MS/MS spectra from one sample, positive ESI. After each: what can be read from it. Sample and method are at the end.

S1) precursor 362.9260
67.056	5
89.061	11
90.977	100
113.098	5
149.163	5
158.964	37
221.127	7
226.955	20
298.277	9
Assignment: Probably not a sample metabolite as such: salt cluster ion, C5H5O10Na6+. Estimated probability 0.94. It comes off at 11.4 min.

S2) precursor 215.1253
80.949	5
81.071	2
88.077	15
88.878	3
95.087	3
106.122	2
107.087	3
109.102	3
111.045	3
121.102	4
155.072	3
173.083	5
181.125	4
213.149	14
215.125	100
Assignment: Unknown. It comes off at 11.5 min.

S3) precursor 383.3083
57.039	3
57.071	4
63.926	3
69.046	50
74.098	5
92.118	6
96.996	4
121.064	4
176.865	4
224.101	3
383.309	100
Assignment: Small ions: 74.098 C4H12N+, 69.046 C3H5N2+, 57.071 C4H9+. It comes off at 11.5 min.

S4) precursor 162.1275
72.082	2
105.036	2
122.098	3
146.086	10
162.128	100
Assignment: Best ion formula, uncertain: C11H16N+. This scan alone may not settle the call. It comes off at 11.5 min.

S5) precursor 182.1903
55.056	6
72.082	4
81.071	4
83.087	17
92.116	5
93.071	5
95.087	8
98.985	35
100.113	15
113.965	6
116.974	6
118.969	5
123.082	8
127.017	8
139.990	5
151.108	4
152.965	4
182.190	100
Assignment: The ion is C12H24N+. It comes off at 11.5 min.

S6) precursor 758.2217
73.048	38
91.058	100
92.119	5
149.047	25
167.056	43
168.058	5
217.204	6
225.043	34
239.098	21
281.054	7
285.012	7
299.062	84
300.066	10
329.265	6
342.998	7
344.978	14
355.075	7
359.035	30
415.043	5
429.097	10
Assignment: Likely siloxane background ion. Estimated probability 0.95. It comes off at 11.5 min.

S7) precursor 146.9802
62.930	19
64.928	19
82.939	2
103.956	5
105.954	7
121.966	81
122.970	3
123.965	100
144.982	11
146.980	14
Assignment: Likely inorganic or metal-containing ion. Estimated probability 0.80. It comes off at 11.6 min.

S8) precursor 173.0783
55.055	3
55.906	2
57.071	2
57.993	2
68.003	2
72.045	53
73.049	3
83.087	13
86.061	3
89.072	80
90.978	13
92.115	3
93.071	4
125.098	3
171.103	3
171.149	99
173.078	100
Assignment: Best ion formula, uncertain: C6H14NaO4+. Another ion of the same compound would help confirm this. Much of the strong signal is not assigned to this ion. It comes off at 11.6 min.

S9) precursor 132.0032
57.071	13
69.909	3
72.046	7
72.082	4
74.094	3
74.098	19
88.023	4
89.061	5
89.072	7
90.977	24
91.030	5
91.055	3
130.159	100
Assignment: Unassigned. It comes off at 11.6 min.

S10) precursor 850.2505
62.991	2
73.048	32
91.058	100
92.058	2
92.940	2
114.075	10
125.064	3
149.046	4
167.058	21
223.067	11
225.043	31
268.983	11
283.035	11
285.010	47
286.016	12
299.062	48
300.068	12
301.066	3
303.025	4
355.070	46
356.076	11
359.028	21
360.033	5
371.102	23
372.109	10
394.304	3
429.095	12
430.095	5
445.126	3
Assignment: Likely siloxane background ion. Estimated probability 0.95. It comes off at 11.6 min.

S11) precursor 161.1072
72.082	8	C4H10N+
87.996	2
90.978	4
146.086	9
147.183	2
158.016	2
161.107	100	C10H13N2+ precursor
Assignment: Best ion formula, uncertain: C10H13N2+. Estimated probability 0.90. It comes off at 11.6 min.

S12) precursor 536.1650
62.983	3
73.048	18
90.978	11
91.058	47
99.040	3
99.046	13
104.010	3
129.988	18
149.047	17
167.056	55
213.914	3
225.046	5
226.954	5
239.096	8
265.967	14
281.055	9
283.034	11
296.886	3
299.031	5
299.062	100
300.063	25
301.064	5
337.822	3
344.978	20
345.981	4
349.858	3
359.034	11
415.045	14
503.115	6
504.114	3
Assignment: Likely siloxane background ion. Estimated probability 0.95. It comes off at 11.6 min.

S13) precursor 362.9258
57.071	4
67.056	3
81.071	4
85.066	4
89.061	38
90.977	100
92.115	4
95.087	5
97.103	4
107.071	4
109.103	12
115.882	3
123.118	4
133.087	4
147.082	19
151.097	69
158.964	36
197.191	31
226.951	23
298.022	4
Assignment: Likely inorganic or metal-containing ion. This scan alone may not settle the call. Estimated probability 0.77. It comes off at 11.6 min.

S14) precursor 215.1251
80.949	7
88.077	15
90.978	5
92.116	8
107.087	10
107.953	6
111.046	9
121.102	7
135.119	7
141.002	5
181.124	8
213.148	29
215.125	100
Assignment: Unassigned. It comes off at 11.7 min.

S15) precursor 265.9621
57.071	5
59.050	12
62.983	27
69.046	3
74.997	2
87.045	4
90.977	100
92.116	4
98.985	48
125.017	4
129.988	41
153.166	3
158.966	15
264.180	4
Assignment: Likely inorganic or metal-containing ion. Estimated probability 0.80. It comes off at 11.7 min.

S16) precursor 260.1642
57.071	3	C4H9+
58.066	5	C3H8N+
92.115	4
92.120	4
121.067	51	C8H9O+
124.114	24	C8H14N+
126.130	39	C8H16N+
135.044	30	C8H7O2+
163.114	4	C11H15O+
191.107	57	C12H15O2+
232.172	4	C15H22NO+
258.152	4
258.282	7
260.165	100	C16H22NO2+ precursor
Assignment: Best ion formula, uncertain: C16H22NO2+. Estimated probability 0.73. It comes off at 11.7 min.

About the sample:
Species named by the depositors: Law enforcement seizures, Powder
Preparation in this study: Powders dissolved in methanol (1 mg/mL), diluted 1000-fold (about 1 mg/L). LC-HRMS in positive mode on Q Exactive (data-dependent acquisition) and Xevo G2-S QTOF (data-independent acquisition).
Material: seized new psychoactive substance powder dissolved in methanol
Extract: methanol
Dataset: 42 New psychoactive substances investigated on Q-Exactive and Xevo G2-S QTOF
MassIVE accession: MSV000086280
